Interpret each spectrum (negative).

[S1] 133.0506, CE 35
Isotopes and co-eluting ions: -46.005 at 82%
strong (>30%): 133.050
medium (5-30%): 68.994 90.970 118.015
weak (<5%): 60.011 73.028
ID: Best ion formula, uncertain: C5H9O4-. This scan alone may not settle the call. RT 22.6 min.

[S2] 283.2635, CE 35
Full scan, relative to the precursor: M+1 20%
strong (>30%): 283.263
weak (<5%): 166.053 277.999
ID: Composition C18H35O2-; not identified further. This scan alone may not settle the call. RT 23.4 min.

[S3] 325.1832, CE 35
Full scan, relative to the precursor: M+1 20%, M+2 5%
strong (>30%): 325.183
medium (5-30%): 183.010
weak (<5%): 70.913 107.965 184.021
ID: Best ion formula, uncertain: C18H29O3S-. RT 22.8 min.

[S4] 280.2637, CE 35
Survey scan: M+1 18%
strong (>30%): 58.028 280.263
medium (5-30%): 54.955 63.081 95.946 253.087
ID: Best ion formula, uncertain: C18H34NO-. RT 23.2 min.

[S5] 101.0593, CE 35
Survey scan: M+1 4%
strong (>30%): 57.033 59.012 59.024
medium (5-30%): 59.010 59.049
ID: Mass differences fit C2H2O to 59.049, C3H6 to 59.012. RT 23.7 min.

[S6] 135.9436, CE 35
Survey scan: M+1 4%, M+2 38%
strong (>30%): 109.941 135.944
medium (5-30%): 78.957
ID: Likely inorganic or metal-containing ion. This scan alone may not settle the call. Estimated probability 0.78. RT 22.9 min.

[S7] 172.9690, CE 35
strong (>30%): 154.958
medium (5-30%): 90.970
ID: Likely inorganic or metal-containing ion. Estimated probability 0.80. RT 22.2 min.

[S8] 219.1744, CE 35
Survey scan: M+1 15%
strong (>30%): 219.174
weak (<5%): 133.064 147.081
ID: Best ion formula, uncertain: C15H23O-. RT 23.2 min.

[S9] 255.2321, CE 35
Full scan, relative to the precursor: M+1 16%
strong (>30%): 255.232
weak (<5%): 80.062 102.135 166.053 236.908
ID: Composition C16H31O2-; not identified further. RT 23.1 min.

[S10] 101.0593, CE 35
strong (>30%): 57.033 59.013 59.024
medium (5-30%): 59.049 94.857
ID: Mass differences fit C3H6 to 59.013. The spectrum may be mixed. RT 23.3 min.

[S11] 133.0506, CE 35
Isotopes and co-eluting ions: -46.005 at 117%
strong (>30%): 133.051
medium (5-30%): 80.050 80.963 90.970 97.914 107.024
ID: Best ion formula, uncertain: C5H9O4-. RT 23.0 min.

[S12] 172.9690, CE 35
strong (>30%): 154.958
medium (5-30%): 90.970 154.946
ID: Likely inorganic or metal-containing ion. Estimated probability 0.80. RT 22.6 min.

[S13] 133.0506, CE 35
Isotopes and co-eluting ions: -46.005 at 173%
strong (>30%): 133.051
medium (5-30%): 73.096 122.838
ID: Best ion formula, uncertain: C5H9O4-. This scan alone may not settle the call. RT 23.4 min.

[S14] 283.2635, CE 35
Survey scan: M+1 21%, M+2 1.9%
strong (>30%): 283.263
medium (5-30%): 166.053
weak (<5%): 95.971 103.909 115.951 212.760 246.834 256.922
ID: Best ion formula, uncertain: C18H35O2-. RT 22.6 min.

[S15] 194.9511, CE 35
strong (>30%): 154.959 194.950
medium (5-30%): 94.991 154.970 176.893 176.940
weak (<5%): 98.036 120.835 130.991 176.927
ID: Likely inorganic or metal-containing ion. Estimated probability 0.80. RT 22.2 min.

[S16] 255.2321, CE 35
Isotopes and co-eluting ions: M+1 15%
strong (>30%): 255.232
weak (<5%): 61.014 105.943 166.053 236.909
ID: Composition C16H31O2-; not identified further. RT 23.5 min.

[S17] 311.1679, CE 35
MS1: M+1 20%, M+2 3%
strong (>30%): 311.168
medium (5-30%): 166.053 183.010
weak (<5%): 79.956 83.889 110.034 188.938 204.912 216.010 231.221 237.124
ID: Best ion formula, uncertain: C17H27O3S-. RT 22.9 min.

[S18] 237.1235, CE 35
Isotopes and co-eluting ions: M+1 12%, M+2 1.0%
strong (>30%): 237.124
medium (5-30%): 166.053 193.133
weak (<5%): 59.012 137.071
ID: Best ion formula, uncertain: C12H17N2O3-. This scan alone may not settle the call. RT 23.0 min.

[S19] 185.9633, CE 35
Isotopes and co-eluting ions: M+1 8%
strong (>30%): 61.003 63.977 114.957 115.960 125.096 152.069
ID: Likely inorganic or metal-containing ion. This scan alone may not settle the call. Estimated probability 0.78. RT 22.5 min.

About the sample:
Sample origin: Mus musculus
Instrument: Thermo Q Exactive Orbitrap
Sample: time: embryonic day 12; health: diabetic pregnancy (hyperglycemic); treatment: 13C-glucose infusion of dam for 3 hours; genotype: Akita diabetic dam; material: fetal heart; chromatography: HILIC; SeQuant ZIC-HILIC (150 x 2.1mm,5um)
Dataset: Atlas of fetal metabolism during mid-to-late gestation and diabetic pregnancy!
